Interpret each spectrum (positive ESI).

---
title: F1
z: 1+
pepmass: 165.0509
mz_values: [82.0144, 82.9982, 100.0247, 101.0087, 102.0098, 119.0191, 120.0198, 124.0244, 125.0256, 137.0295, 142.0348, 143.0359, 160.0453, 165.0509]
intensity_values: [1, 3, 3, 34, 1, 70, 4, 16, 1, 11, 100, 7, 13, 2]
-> Probably not a sample metabolite as such: magnesium adduct ion, MgC6H9N2O2+. Retention time: 1.5 min.

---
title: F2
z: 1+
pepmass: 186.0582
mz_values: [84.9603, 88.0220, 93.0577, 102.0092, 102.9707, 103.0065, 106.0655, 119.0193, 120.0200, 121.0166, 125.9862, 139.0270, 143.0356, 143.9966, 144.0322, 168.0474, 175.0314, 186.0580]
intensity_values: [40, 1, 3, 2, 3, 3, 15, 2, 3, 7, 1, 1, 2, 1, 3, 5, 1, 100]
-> Best ion formula, uncertain: C8H12NO2S+. This spectrum alone may not be enough to confirm it. Retention time: 1.5 min.

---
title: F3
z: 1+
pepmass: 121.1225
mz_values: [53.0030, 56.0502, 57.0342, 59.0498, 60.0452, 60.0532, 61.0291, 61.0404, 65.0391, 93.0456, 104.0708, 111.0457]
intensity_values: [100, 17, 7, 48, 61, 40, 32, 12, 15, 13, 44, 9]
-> Not annotated. Retention time: 1.5 min.

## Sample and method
Acquired on: Q-Exactive MS
Study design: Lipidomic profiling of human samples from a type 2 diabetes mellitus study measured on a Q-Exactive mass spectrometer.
Run type: pooled QC
Study: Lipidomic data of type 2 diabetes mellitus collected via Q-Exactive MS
Keywords: metabolomics
MassIVE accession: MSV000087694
